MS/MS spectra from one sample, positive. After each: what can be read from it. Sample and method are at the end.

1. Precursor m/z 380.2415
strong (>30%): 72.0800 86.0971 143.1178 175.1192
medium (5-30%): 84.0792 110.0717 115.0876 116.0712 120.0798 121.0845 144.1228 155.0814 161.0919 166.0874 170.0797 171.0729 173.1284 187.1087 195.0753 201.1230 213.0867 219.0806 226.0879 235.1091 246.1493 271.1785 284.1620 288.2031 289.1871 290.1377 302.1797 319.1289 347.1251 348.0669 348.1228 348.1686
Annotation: Fragments with one fitting formula: 173.1284 C8H17N2O2+, 161.0919 C6H13N2O3+, 155.0814 C7H11N2O2+, 143.1178 C7H15N2O+. Formula: undetermined. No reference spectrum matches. Observed at 180 s.

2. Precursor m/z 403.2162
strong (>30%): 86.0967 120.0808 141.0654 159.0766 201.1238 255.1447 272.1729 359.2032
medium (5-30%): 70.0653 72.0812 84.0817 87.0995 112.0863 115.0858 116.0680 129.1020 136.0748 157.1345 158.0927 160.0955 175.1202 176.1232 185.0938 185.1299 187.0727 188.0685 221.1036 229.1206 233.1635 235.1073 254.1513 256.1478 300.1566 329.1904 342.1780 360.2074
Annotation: Fragments with one fitting formula: 159.0766 C6H11N2O3+, 141.0654 C6H9N2O2+, 129.1020 C6H13N2O+, 120.0808 C8H10N+, 115.0858 C5H11N2O+, 112.0863 C5H10N3+, 86.0967 C5H12N+, 72.0812 C4H10N+, 70.0653 C4H8N+. Formula: undetermined. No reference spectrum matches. Observed at 182 s.

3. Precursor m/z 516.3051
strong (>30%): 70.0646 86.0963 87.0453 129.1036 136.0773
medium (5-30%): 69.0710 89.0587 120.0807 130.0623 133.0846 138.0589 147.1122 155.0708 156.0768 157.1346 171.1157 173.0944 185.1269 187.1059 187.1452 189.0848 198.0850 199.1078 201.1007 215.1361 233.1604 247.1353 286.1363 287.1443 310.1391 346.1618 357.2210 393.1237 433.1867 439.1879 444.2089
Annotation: Fragments with one fitting formula: 156.0768 C6H10N3O2+, 147.1122 C6H15N2O2+, 120.0807 C8H10N+, 86.0963 C5H12N+, 70.0646 C4H8N+. Formula: undetermined. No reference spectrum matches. Observed at 186 s.

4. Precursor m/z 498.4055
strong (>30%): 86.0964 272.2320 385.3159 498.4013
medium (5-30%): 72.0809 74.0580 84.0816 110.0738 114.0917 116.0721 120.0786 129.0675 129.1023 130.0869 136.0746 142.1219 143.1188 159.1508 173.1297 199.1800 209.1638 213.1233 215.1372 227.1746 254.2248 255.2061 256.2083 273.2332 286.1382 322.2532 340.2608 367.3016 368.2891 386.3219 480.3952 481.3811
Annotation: Ranked ion formulas (unconfirmed): C26H52N5O4+ (63% of fragment height). If right, neutral C26H51N5O4, [M+H]+. If C26H52N5O4+: main product ions: 385.3159 C20H41N4O3+, 368.2891 C20H38N3O3+, 322.2532 C23H32N+, 272.2320 C14H30N3O2+, 255.2061 C14H27N2O2+, 227.1746 C12H23N2O2+, 213.1233 C10H17N2O3+, 209.1638 C12H21N2O+, 199.1800 C11H23N2O+, 142.1219 C8H16NO+, 136.0746 C8H10NO+, 130.0869 C6H12NO2+, 129.1023 C6H13N2O+, 114.0917 C6H12NO+, 86.0964 C5H12N+, 84.0816 C5H10N+, 72.0809 C4H10N+. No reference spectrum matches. Observed at 183 s.

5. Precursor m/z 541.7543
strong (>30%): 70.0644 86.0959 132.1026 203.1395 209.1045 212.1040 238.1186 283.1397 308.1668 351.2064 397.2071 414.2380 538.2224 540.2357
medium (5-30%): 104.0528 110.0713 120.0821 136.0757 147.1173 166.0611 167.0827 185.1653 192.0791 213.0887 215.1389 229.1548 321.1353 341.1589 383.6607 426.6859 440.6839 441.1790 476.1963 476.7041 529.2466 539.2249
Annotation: Fragments with one fitting formula: 136.0757 C8H10NO+, 110.0713 C5H8N3+, 86.0959 C5H12N+, 70.0644 C4H8N+. Formula: undetermined. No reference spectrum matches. Observed at 188 s.

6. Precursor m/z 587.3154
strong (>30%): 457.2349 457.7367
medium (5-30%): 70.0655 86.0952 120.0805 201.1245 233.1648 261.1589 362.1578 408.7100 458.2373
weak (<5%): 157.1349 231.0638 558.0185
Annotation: Fragments with one fitting formula: 120.0805 C8H10N+, 70.0655 C4H8N+. Formula: undetermined. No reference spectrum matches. Observed at 183 s.

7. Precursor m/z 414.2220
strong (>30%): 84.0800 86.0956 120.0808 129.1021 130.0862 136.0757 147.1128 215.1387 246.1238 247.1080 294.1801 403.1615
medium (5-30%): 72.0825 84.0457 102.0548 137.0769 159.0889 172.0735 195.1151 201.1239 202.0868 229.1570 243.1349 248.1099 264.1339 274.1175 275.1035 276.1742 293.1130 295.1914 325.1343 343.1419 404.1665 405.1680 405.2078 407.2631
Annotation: Fragments with one fitting formula: 147.1128 C6H15N2O2+, 136.0757 C8H10NO+, 130.0862 C6H12NO2+, 129.1021 C6H13N2O+, 120.0808 C8H10N+, 102.0548 C4H8NO2+, 84.0800 C5H10N+. Formula: undetermined. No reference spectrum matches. Observed at 187 s.

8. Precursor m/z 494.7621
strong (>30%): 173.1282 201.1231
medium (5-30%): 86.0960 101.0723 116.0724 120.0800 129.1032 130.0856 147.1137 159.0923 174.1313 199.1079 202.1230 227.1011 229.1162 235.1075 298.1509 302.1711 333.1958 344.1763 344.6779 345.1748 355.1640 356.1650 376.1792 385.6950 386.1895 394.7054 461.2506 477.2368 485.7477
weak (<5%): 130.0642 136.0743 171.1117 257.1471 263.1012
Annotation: Fragments with one fitting formula: 173.1282 C8H17N2O2+, 120.0800 C8H10N+, 86.0960 C5H12N+. Formula: undetermined. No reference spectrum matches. Observed at 181 s.

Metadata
Organism or sample type: Homo sapiens
Mass spectrometer: maXis
Preparation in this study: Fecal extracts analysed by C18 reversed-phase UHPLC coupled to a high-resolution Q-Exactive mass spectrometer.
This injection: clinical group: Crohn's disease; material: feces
Dataset: IBD Severity Part 2 Human Samples
Accession: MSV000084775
